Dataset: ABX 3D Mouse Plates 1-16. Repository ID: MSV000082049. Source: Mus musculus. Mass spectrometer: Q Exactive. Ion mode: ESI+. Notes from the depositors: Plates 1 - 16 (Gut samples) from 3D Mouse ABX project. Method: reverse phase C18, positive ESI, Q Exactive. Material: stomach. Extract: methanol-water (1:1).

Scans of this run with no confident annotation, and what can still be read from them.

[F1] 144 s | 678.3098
56.0499 24 = C3H6N+; 70.0654 80 = C4H8N+; 72.0811 24 = C4H10N+; 84.0446 26 = C4H6NO+; 84.0809 83 = C5H10N+
86.0965 100 = C5H12N+; 104.0528 92; 110.0711 26 = C5H8N3+; 113.0708 19 = C5H9N2O+; 120.0807 17
129.1022 84; 161.0743 21; 189.0689 20 = C15H9+; 318.1124 16 = C20H16NO3+
Call: Tentative composition C30H44N7O11+. This ion alone may not settle the call. Estimated probability 0.59.

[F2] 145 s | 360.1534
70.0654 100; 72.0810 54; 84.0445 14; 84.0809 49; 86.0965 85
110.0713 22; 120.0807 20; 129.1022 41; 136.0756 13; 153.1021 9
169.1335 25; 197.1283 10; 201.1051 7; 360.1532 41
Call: Candidate ion formulas, none certain: C16H21F3N3O3+ (97% of fragment height). If right, neutral C16H20F3N3O3, [M+H]+. Assuming C16H21F3N3O3+: fragments: 201.1051 C6H15F2N2O3+, 197.1283 C10H17N2O2+, 169.1335 C9H17N2O+, 153.1021 C8H13N2O+, 136.0756 C8H10NO+, 110.0713 C5H8N3+, 86.0965 C5H12N+, 84.0809 C5H10N+, 84.0445 C4H6NO+, 72.0810 C4H10N+, 70.0654 C4H8N+.

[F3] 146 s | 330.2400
55.0547 5 = C4H7+; 70.0654 33 = C4H8N+; 72.0810 100 = C4H10N+; 84.0446 5 = C4H6NO+; 84.0809 18 = C5H10N+
86.0965 40 = C5H12N+; 110.0711 8 = C5H8N3+; 120.0808 13; 129.1022 17; 136.0757 20 = C8H10NO+
171.1491 55 = C9H19N2O+; 185.1651 6 = C10H21N2O+; 199.1440 21 = C10H19N2O2+; 231.1703 5 = C11H23N2O3+
Call: Ion C16H32N3O4+, likely [M+H]+ of C16H31N3O4; structure open. Estimated probability 0.99.
Ranked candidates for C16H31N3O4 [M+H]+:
- 11% Val-Val-Ile, CCC(C)C(NC(=O)C(NC(=O)C(N)C(C)C)C(C)C)C(=O)O
- 89% none of these

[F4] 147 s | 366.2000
70.0654 78 = C4H8N+; 72.0810 100 = C4H10N+; 74.0602 18 = C3H8NO+; 84.0443 17 = C4H6NO+; 84.0808 69 = C5H10N+
86.0964 93 = C5H12N+; 110.0712 37 = C5H8N3+; 120.0807 47; 128.1068 13 = C7H14NO+; 129.1021 68
136.0756 51 = C8H10NO+; 173.1283 28 = C8H17N2O2+; 201.1233 17 = C9H17N2O3+; 207.1125 15 = C11H15N2O2+
Call: [M+H]+ of C18H27N3O5; a weak lead is Ser-Ile-Phe, CCC(C)C(NC(=O)C(N)CO)C(=O)NC(Cc1ccccc1)C(=O)O or something close to it. Estimated probability 0.51.

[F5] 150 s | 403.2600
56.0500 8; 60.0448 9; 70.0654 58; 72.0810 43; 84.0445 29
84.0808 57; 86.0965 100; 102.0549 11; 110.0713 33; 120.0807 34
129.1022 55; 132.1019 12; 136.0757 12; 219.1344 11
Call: Low-mass fragments fit 136.0757 C8H10NO+, 132.1019 C6H14NO2+, 110.0713 C5H8N3+, 102.0549 C4H8NO2+, 86.0965 C5H12N+, 84.0808 C5H10N+, 84.0445 C4H6NO+, 72.0810 C4H10N+, 70.0654 C4H8N+, 60.0448 C2H6NO+, 56.0500 C3H6N+. Candidate ion formulas, none certain: C23H35N2O4+ (91% of fragment height).

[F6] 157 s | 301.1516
70.0654 20 = C4H8N+; 72.0810 9 = C4H10N+; 84.0808 14 = C5H10N+; 86.0965 30 = C5H12N+; 110.0713 7
120.0809 6; 127.0864 3 = C6H11N2O+; 129.1023 9; 154.0840 8 = C6H13NNaO2+; 156.0770 4
159.0914 4 = C10H11N2+; 170.0604 5; 188.0682 51 = C9H11NNaO2+; 301.1518 100 = C15H22N2NaO3+ (precursor)
Call: Ion C15H22N2NaO3+, likely [M+Na]+ of C15H22N2O3; structure open. Likely class: Carboxylic acids and derivatives. Estimated probability 0.81.
Ranked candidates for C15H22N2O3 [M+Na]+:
- 6% H-Leu-Phe-OH, CC(C)CC(N)C(=O)NC(Cc1ccccc1)C(=O)O
- 5% H-Ile-Phe, CCC(C)C(N)C(=O)NC(Cc1ccccc1)C(=O)O
- 5% Phenylalanylisoleucine, CCC(C)C(NC(=O)C(N)Cc1ccccc1)C(=O)O
- 3% H-Phe-Leu-OH, CC(C)CC(NC(=O)C(N)Cc1ccccc1)C(=O)O
- 81% none of these

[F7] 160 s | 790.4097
70.0654 100 = C4H8N+; 72.0810 23 = C4H10N+; 84.0444 30 = C4H6NO+; 84.0809 32 = C5H10N+; 86.0963 34 = C5H12N+
101.0711 30 = C4H9N2O+; 110.0712 21 = C5H8N3+; 120.0807 94; 129.1022 41; 141.1022 19 = C7H13N2O+
165.1020 36 = C9H13N2O+; 169.0974 34 = C8H13N2O2+; 276.1345 33 = C14H18N3O3+; 300.1913 35 = C14H26N3O4+
Call: Tentative composition C36H56N9O11+. Estimated probability 0.68.
Ranked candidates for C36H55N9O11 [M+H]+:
- 11% CC(C)CC(NC(=O)C(C)NC(=O)C1CCCN1C(=O)C(CO)NC(=O)C(CCC(N)=O)NC(=O)C(CCC(N)=O)NC(=O)C(N)Cc1ccccc1)C(=O)O (in silico)
- 89% none of these

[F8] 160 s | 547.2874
70.0654 100 = C4H8N+; 72.0810 42 = C4H10N+; 84.0445 14 = C4H6NO+; 84.0809 29 = C5H10N+; 86.0965 46 = C5H12N+
110.0713 13 = C5H8N3+; 120.0807 67; 129.1022 31; 136.0758 12 = C8H10NO+; 187.1077 97 = C8H15N2O3+
217.0973 15 = C12H13N2O2+; 245.0920 13 = C13H13N2O3+; 262.1184 55 = C13H16N3O3+; 361.1864 6 = C18H25N4O4+
Call: Ion C26H39N6O7+, likely [M+H]+ of C26H38N6O7; structure open. This scan alone may not settle the call. Estimated probability 0.85.
Ranked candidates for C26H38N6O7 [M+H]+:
- 17% CC(C)C(NC(=O)C1CCCN1C(=O)C(Cc1ccccc1)NC(=O)C(N)CCC(N)=O)C(=O)NCC(=O)O (in silico)
- 83% none of these

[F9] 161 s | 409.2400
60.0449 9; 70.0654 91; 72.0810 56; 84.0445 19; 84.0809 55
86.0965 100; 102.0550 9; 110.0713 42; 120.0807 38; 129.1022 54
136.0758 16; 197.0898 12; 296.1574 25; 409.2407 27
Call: Low-mass fragments fit 136.0758 C8H10NO+, 110.0713 C5H8N3+, 102.0550 C4H8NO2+, 86.0965 C5H12N+, 84.0809 C5H10N+, 84.0445 C4H6NO+, 72.0810 C4H10N+, 70.0654 C4H8N+, 60.0449 C2H6NO+.

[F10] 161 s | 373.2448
70.0654 8 = C4H8N+; 72.0810 6 = C4H10N+; 84.0444 4 = C4H6NO+; 84.0808 8 = C5H10N+; 86.0964 100 = C5H12N+
129.1021 11; 131.1178 25 = C6H15N2O+; 132.1017 5 = C6H14NO2+; 197.1283 7 = C10H17N2O2+; 208.0967 6
215.1392 4; 225.1233 9 = C11H17N2O3+; 242.1498 28 = C11H20N3O3+; 243.1332 9 = C11H19N2O4+
Call: [M+H]+ of C17H32N4O5; a weak lead is Gln-Leu-Ile, CCC(C)C(NC(=O)C(CC(C)C)NC(=O)C(N)CCC(N)=O)C(=O)O or something close to it. Likely class: Carboxylic acids and derivatives. Estimated probability 0.51.

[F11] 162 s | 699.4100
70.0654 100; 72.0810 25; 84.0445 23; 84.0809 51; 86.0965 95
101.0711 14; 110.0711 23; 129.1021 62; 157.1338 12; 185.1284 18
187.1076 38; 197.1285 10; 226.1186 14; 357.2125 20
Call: Low-mass fragments fit 157.1338 C8H17N2O+, 110.0711 C5H8N3+, 101.0711 C4H9N2O+, 86.0965 C5H12N+, 84.0809 C5H10N+, 84.0445 C4H6NO+, 72.0810 C4H10N+, 70.0654 C4H8N+.

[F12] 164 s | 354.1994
70.0654 20 = C4H8N+; 72.0811 13 = C4H10N+; 84.0445 3 = C4H6NO+; 84.0809 13 = C5H10N+; 86.0965 27 = C5H12N+
110.0713 7 = C5H8N3+; 120.0807 10; 129.1022 17; 136.0753 4 = C8H10NO+; 182.1292 5 = C9H16N3O+
241.1161 3 = C9H18N2NaO4+; 267.1675 11 = C12H24N2NaO3+; 324.1890 17 = C14H27N3NaO4+; 354.2001 100 = C15H29N3NaO5+ (precursor)
Call: Tentative composition C15H29N3NaO5+. Estimated probability 0.54.

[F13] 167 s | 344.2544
69.0701 3; 70.0654 18 = C4H8N+; 72.0811 40 = C4H10N+; 84.0809 6 = C5H10N+; 86.0965 100 = C5H12N+
87.0998 3; 110.0713 3; 120.0806 3; 129.1021 5; 132.1019 3
184.1528 2; 185.1649 58 = C10H21N2O+; 213.1597 20 = C11H21N2O2+; 231.1704 6 = C11H23N2O3+
Call: [M+H]+ of C17H33N3O4; a weak lead is Val-Leu-Ile, CCC(C)C(NC(=O)C(CC(C)C)NC(=O)C(N)C(C)C)C(=O)O or something close to it. Estimated probability 0.52.
Ranked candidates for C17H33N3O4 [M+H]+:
- 6% Val-Ile-Ile, CCC(C)C(NC(=O)C(NC(=O)C(N)C(C)C)C(C)CC)C(=O)O
- 4% Val-Ile-Leu, CCC(C)C(NC(=O)C(N)C(C)C)C(=O)NC(CC(C)C)C(=O)O
- 3% Val-Leu-Ile, CCC(C)C(NC(=O)C(CC(C)C)NC(=O)C(N)C(C)C)C(=O)O
- 87% none of these

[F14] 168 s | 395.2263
70.0654 40 = C4H8N+; 72.0810 28 = C4H10N+; 84.0445 7 = C4H6NO+; 84.0809 34 = C5H10N+; 86.0965 58 = C5H12N+
110.0712 12 = C5H8N3+; 120.0808 28; 129.1021 33; 136.0756 11 = C8H10NO+; 166.0860 5 = C9H12NO2+
179.0427 9 = C6H8N2NaO3+; 233.0898 7 = C10H14N2NaO3+; 267.1677 8 = C12H24N2NaO3+; 395.2265 100 = C17H32N4NaO5+ (precursor)
Call: Tentative composition C17H32N4NaO5+. Estimated probability 0.52.

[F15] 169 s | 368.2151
70.0654 65 = C4H8N+; 72.0810 33 = C4H10N+; 84.0444 13 = C4H6NO+; 84.0808 43 = C5H10N+; 86.0964 100 = C5H12N+
87.0997 7; 110.0712 21 = C5H8N3+; 120.0807 27; 129.1021 36; 136.0755 8 = C8H10NO+
201.1232 7 = C9H17N2O3+; 267.1677 44 = C12H24N2NaO3+; 324.1889 62 = C14H27N3NaO4+; 368.2152 97 = C16H31N3NaO5+ (precursor)
Call: Ion C16H31N3NaO5+, likely [M+Na]+ of C16H31N3O5; structure open. Estimated probability 0.90.
